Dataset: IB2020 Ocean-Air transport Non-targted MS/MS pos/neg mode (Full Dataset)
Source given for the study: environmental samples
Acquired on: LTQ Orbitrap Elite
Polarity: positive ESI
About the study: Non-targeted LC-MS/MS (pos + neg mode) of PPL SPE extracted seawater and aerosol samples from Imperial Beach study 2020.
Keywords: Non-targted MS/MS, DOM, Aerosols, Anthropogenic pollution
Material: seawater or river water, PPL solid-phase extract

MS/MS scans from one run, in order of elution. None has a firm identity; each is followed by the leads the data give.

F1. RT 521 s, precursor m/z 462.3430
vs (>50%): m/z 462.342 [C24H48NO7+ (precursor)]
s (15-50%): m/z 104.107 [C5H14NO+]
m (4-15%): m/z 132.102 [C6H14NO2+]
w (<4%): m/z 86.096, 105.110
Identity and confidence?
[M+H]+ of C24H47NO7; a weak lead is LDGCC 14:0, CCCCCCCCCCCCCC(=O)OCC(O)COC(OCC[N+](C)(C)C)C(=O)[O-] or something close to it. (p = 0.63).
Chance of each structure for C24H47NO7 [M+H]+: LDGCC 14:0, CCCCCCCCCCCCCC(=O)OCC(O)COC(OCC[N+](C)(C)C)C(=O)[O-], p=0.63; something else, p=0.37

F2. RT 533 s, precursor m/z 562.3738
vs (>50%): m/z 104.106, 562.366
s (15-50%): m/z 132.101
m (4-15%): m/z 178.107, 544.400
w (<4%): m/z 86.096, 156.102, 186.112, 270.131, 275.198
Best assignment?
Tentative formulas, best first: C32H52NO7+ (score 0.84, explains 76%). If C32H52NO7+: main product ions: 178.107 C7H16NO4+, 132.101 C6H14NO2+, 104.106 C5H14NO+. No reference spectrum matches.

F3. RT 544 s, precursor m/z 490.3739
vs (>50%): m/z 490.373 [C26H52NO7+ (precursor)]
s (15-50%): m/z 104.107 [C5H14NO+]
m (4-15%): m/z 132.102 [C6H14NO2+], 178.107 [C7H16NO4+]
w (<4%): m/z 86.096, 105.110, 252.143
Which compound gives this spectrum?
Likely LDGCC 16:0, CCCCCCCCCCCCCCCC(=O)OCC(O)COC(OCC[N+](C)(C)C)C(=O)[O-] or a close isomer (C26H51NO7, [M+H]+). (p = 0.83).
Chance of each structure for C26H51NO7 [M+H]+: LDGCC 16:0, CCCCCCCCCCCCCCCC(=O)OCC(O)COC(OCC[N+](C)(C)C)C(=O)[O-], p=0.83; something else, p=0.17

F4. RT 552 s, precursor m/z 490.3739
vs (>50%): m/z 104.107 [C5H14NO+], 490.373 [C26H52NO7+ (precursor)]
s (15-50%): m/z 132.102 [C6H14NO2+]
w (<4%): m/z 86.096, 105.110
Which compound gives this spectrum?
Likely LDGCC 16:0, CCCCCCCCCCCCCCCC(=O)OCC(O)COC(OCC[N+](C)(C)C)C(=O)[O-] or a close isomer (C26H51NO7, [M+H]+). (p = 0.84).
Chance of each structure for C26H51NO7 [M+H]+: LDGCC 16:0, CCCCCCCCCCCCCCCC(=O)OCC(O)COC(OCC[N+](C)(C)C)C(=O)[O-], p=0.84; something else, p=0.16

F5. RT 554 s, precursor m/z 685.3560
vs (>50%): m/z 685.353 [C36H54NaO11+ (precursor)]
s (15-50%): m/z 641.363 [C35H54NaO9+ (CO2 lost)]
m (4-15%): m/z 642.367
w (<4%): m/z 87.868, 104.106, 132.102, 149.096, 184.073 [C9H12O4+•], 312.755, 327.346, 343.188 [C19H28NaO4+], 364.848, 458.006, 557.319, 558.335, 585.367, 589.996, 623.346, 627.104, 662.381
What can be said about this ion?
Tentative composition C36H54NaO11+. This scan alone may not settle the call. (p = 0.77)

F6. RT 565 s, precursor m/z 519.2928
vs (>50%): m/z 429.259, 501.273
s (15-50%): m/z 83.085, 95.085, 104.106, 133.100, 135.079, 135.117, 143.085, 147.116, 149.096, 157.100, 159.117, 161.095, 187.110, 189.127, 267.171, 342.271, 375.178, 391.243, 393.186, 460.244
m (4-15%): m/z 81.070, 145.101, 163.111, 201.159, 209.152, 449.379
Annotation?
By mass alone: 163.111 C11H15O+, 161.095 C11H13O+, 149.096 C10H13O+, 147.116 C11H15+, 145.101 C11H13+, 143.085 C11H11+, 95.085 C7H11+, 83.085 C6H11+, 81.070 C6H9+. No confident formula. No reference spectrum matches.

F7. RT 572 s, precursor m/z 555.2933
vs (>50%): m/z 155.010 [C3H8O5P+], 313.273 [C19H37O3+]
m (4-15%): m/z 71.085 [C5H11+], 81.070 [C6H9+], 83.085 [C6H11+], 95.085 [C7H11+], 97.100 [C7H13+], 98.984 [H4O4P+], 109.101 [C8H13+], 121.101 [C9H13+], 123.116 [C9H15+], 135.116 [C10H15+], 159.116 [C12H15+], 161.132 [C12H17+], 239.236 [C16H31O+], 391.259 [C20H40O5P+ (C5H8O6 lost)], 427.241, 485.210, 523.273
w (<4%): m/z 69.070, 85.100, 119.085, 133.101, 145.100, 147.115, 186.111, 409.271, 427.283
Which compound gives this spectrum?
Likely the lipid LPI 16:0 (C25H49O12P, [M+H-H2O]+). (p = 0.79)

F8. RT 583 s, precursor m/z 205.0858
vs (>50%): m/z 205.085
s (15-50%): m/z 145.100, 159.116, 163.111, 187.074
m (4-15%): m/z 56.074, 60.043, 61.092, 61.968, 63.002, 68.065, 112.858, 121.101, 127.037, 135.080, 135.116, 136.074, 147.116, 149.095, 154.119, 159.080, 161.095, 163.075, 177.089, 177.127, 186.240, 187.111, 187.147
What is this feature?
Tentative composition C12H13O3+.

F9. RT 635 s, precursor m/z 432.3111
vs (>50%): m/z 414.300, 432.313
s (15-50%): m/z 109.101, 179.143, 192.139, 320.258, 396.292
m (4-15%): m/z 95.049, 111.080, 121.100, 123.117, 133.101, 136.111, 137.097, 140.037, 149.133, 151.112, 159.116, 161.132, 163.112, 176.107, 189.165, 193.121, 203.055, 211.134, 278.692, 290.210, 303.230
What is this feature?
Precursor loses H2O to 414.300. By mass alone: 163.112 C11H15O+, 161.132 C12H17+, 159.116 C12H15+, 151.112 C10H15O+, 123.117 C9H15+, 111.080 C7H11O+, 109.101 C8H13+, 95.049 C6H7O+. No confident formula. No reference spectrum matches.

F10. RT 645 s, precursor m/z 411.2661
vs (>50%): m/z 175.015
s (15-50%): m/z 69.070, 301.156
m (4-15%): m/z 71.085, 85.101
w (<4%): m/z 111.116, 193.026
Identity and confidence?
By mass alone: 85.101 C6H13+, 71.085 C5H11+, 69.070 C5H9+. Tentative formulas, best first: C23H40O4P+ (score 0.41, explains 91%). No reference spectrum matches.

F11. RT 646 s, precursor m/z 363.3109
vs (>50%): m/z 89.059, 133.086, 331.262
s (15-50%): m/z 71.086 [C5H11+], 85.102 [C6H13+], 195.122 [C8H19O5+ (C12H24 lost)], 303.267, 307.128
m (4-15%): m/z 57.071, 97.101 [C7H13+], 107.070 [C4H11O3+], 151.096 [C6H15O4+], 177.112, 250.062, 251.066, 306.126
w (<4%): m/z 57.068, 69.071, 71.082, 73.066, 83.086, 85.097, 111.117, 130.086, 191.144, 345.315
Best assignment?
Tentative composition C20H43O5+. Another ion of the same compound would help confirm this. (p = 0.51)

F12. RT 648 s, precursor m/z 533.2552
vs (>50%): m/z 515.243 [C33H31N4O2+ (H2O lost)], 533.254 [C33H33N4O3+ (precursor)]
s (15-50%): m/z 516.246
m (4-15%): m/z 505.261
w (<4%): m/z 506.264, 517.250, 518.229
What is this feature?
Tentative composition C33H33N4O3+. (p = 0.60)

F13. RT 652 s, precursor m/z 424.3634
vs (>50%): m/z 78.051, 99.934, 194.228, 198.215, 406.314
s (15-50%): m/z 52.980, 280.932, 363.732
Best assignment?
Composition C22H50NO6+; not identified further. This scan alone may not settle the call.

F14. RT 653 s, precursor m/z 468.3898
vs (>50%): m/z 89.059, 133.086
s (15-50%): m/z 71.086 [C5H11+], 85.101 [C6H13+], 177.112, 283.175 [C12H27O7+ (C12H27N lost)]
m (4-15%): m/z 57.070 [C4H9+], 78.010, 87.074, 92.927, 107.070 [C4H11O3+], 167.892, 265.178, 300.813, 328.084, 354.293, 403.497, 416.224, 448.941, 461.345
Which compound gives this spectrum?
[M+NH4]+ of C24H50O7; a weak lead is Hexaethylene glycol monododecyl ether, CCCCCCCCCCCCOCCOCCOCCOCCOCCOCCO or something close to it. Class: Organooxygen compounds. (p = 0.53).
Chance of each structure for C24H50O7 [M+NH4]+: Hexaethylene glycol monododecyl ether, CCCCCCCCCCCCOCCOCCOCCOCCOCCOCCO, p=0.53; something else, p=0.47

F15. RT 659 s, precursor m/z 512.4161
vs (>50%): m/z 89.059 [C4H9O2+], 133.086 [C6H13O3+]
s (15-50%): m/z 71.085 [C5H11+], 85.101 [C6H13+], 177.112 [C8H17O4+]
m (4-15%): m/z 57.070 [C4H9+], 73.064 [C4H9O+], 107.070 [C4H11O3+], 117.091 [C6H13O2+], 169.195 [C12H25+], 257.247 [C16H33O2+], 327.201 [C14H31O8+ (C12H27N lost)]
w (<4%): m/z 87.044, 97.101, 99.116, 111.117, 113.132, 130.086, 239.148, 283.175
What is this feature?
[M+NH4]+ of C26H54O8; a weak lead is Dodecylheptaglycol, CCCCCCCCCCCCOCCOCCOCCOCCOCCOCCOCCO or something close to it. Class: Organooxygen compounds. (p = 0.69).
Chance of each structure for C26H54O8 [M+NH4]+: Dodecylheptaglycol, CCCCCCCCCCCCOCCOCCOCCOCCOCCOCCOCCO, p=0.69; something else, p=0.31

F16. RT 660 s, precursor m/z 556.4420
vs (>50%): m/z 89.059 [C4H9O2+], 133.086 [C6H13O3+]
s (15-50%): m/z 71.085 [C5H11+], 85.101 [C6H13+], 177.112 [C8H17O4+]
m (4-15%): m/z 57.070 [C4H9+], 73.064 [C4H9O+], 87.044 [C4H7O2+], 99.117 [C7H15+], 107.070 [C4H11O3+], 117.091 [C6H13O2+], 130.086, 257.248
w (<4%): m/z 97.102, 111.117, 131.071, 169.196, 221.138
What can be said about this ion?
Likely Octaethylene glycol monododecyl ether, CCCCCCCCCCCCOCCOCCOCCOCCOCCOCCOCCOCCO or a close isomer (C28H58O9, [M+NH4]+). Class: Organooxygen compounds. (p = 0.73).
Chance of each structure for C28H58O9 [M+NH4]+: Octaethylene glycol monododecyl ether, CCCCCCCCCCCCOCCOCCOCCOCCOCCOCCOCCOCCO, p=0.73; something else, p=0.27

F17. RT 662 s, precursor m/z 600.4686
vs (>50%): m/z 89.059 [C4H9O2+], 133.086 [C6H13O3+]
s (15-50%): m/z 85.101 [C6H13+], 177.113 [C8H17O4+]
m (4-15%): m/z 57.070 [C4H9+], 71.086 [C5H11+], 79.115, 87.044 [C4H7O2+], 95.914, 99.118 [C7H15+], 117.092 [C6H13O2+], 124.932, 167.194, 197.195, 218.882, 237.058, 250.798, 321.008, 326.228, 338.955, 349.095, 356.175, 425.121, 474.342, 482.229
Which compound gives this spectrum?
Likely Polidocanol, CCCCCCCCCCCCOCCOCCOCCOCCOCCOCCOCCOCCOCCO or a close isomer (C30H62O10, [M+NH4]+). This scan alone may not settle the call. (p = 0.80).
Chance of each structure for C30H62O10 [M+NH4]+: Polidocanol, CCCCCCCCCCCCOCCOCCOCCOCCOCCOCCOCCOCCOCCO, p=0.80; something else, p=0.20

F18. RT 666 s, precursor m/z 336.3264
vs (>50%): m/z 301.289 [C22H37+ (H2O + NH3 lost)], 319.299 [C22H39O+ (NH3 lost)], 336.326 [C22H42NO+ (precursor)]
s (15-50%): m/z 81.070 [C6H9+], 83.085 [C6H11+], 95.085 [C7H11+], 97.101 [C7H13+], 109.101 [C8H13+], 123.117 [C9H15+]
m (4-15%): m/z 69.070 [C5H9+], 107.085 [C8H11+], 111.117 [C8H15+], 114.091 [C6H12NO+], 121.101 [C9H13+], 128.107 [C7H14NO+], 133.101 [C10H13+], 135.117 [C10H15+], 137.132 [C10H17+ (C12H25NO lost)], 142.123 [C8H16NO+ (C14H26 lost)], 147.117 [C11H15+ (C11H27NO lost)], 149.132 [C11H17+ (C11H25NO lost)], 151.148 [C11H19+ (C11H23NO lost)], 156.138 [C9H18NO+ (C13H24 lost)], 161.132 [C12H17+ (C10H25NO lost)], 163.148 [C12H19+ (C10H23NO lost)], 175.148 [C13H19+ (C9H23NO lost)], 189.163, 219.211 [C16H27+ (C6H15NO lost)]
Which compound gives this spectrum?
Composition C22H42NO+; not identified further. (p = 0.99)

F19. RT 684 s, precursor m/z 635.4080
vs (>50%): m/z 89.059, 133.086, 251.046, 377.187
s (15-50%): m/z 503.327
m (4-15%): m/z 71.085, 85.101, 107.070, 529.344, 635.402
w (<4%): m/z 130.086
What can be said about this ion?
By mass alone: 133.086 C6H13O3+, 107.070 C4H11O3+, 89.059 C4H9O2+, 85.101 C6H13+, 71.085 C5H11+. Possible markers: 133.086 (polyethylene glycol unit), 89.059 (polyethylene glycol unit). No confident formula. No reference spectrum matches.
